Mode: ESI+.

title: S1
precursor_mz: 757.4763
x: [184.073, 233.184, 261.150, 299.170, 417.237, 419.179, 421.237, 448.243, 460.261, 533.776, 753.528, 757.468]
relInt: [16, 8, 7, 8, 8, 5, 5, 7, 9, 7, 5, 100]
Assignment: A weak lead: PS 33:5, C39H66NO10P, [M+NH4]+. Confidence 0.57. RT = 7.6 min.
Fragment ions: 184.073 C5H15NO4P+; 233.184 C11H25N2O3+; 448.243 C21H39NO7P+; 757.468 C39H70N2O10P+ precursor

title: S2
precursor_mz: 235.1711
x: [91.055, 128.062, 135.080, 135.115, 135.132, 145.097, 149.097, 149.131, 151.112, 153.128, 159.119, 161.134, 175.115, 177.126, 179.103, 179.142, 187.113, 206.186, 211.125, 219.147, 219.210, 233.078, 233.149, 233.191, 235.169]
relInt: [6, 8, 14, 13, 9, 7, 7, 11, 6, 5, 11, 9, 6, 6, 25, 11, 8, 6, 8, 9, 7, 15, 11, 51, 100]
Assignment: Ion formula probably C15H23O2+. A better scan would help confirm this. RT = 8.3 min

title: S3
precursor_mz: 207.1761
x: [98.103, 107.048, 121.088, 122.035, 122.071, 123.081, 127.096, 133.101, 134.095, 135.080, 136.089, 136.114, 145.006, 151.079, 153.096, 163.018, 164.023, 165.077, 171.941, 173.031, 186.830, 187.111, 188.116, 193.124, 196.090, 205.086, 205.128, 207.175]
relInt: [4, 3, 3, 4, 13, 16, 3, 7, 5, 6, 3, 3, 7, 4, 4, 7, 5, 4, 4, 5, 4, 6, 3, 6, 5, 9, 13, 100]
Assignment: Ion formula probably C14H23O+. RT = 5.1 min

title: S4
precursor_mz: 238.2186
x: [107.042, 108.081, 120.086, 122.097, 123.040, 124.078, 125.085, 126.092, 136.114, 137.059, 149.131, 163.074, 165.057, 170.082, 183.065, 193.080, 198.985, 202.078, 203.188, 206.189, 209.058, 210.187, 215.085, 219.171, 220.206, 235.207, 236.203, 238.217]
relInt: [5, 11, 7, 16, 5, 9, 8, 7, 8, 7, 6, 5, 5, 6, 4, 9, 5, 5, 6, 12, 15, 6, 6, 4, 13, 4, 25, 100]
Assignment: Ion formula probably C15H28NO+. RT = 6.2 min

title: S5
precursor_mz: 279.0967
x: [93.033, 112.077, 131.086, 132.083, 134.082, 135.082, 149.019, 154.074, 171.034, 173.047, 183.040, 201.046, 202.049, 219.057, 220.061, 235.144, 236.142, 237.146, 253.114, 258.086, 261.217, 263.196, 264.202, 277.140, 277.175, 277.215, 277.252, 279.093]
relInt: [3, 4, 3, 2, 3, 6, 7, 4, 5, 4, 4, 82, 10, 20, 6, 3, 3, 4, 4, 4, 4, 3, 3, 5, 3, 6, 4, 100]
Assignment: Tentatively Triphenylphosphine oxide, O=P(c1ccccc1)(c1ccccc1)c1ccccc1 (C18H15OP, [M+H]+). Confidence 0.58. RT = 6.0 min.
Fragment ions: 201.046 C12H10OP+ (loss of C6H6); 279.093 C18H16OP+ precursor
Chance of each structure for C18H15OP [M+H]+: Triphenylphosphine oxide, O=P(c1ccccc1)(c1ccccc1)c1ccccc1 (0.58); other (0.42)

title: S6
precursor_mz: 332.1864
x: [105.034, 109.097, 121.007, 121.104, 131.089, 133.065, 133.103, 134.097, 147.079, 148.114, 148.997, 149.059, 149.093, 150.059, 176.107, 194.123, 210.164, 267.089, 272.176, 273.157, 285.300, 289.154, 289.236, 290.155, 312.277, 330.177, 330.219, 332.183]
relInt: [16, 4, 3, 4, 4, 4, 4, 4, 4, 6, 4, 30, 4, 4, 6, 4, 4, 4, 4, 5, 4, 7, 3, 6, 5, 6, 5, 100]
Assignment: Ion formula probably C19H26NO4+. Confidence 0.81. RT = 7.2 min.
Fragment ions: 105.034 C7H5O+; 133.065 C9H9O+ (loss of C10H17NO3); 134.097 C9H12N+ (loss of C10H14O4); 147.079 C10H11O+ (loss of C9H15NO3); 148.114 C10H14N+ (loss of C9H12O4); 149.059 C9H9O2+ (loss of C10H17NO2); 176.107 C11H14NO+ (loss of C8H12O3)

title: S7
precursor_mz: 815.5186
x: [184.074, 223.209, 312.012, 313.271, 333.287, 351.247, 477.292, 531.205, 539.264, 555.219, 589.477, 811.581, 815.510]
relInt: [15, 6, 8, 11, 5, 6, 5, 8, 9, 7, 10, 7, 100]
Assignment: Ion formula probably C42H76N2O11P+. Confidence 0.51. RT = 8.0 min.
Fragment ions: 313.271 C19H37O3+; 815.510 C42H76N2O11P+ precursor

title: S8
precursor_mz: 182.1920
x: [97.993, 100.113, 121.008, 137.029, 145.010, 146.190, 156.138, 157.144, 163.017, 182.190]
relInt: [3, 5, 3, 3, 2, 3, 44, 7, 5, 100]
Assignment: Ion formula probably C12H24N+. RT = 4.0 min

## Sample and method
Organism or sample type: Cyanobacteria
MS platform: maXis
Preparation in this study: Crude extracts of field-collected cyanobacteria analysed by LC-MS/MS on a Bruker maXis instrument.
Study design: A crude extract library of field-collected marine cyanobacteria from Panama and the Red Sea, profiled by LC-MS/MS for natural product discovery. Each run is a different field collection, with no designed comparison between groups.
Material: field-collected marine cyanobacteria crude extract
Method: maXis LC-MS/MS
Title: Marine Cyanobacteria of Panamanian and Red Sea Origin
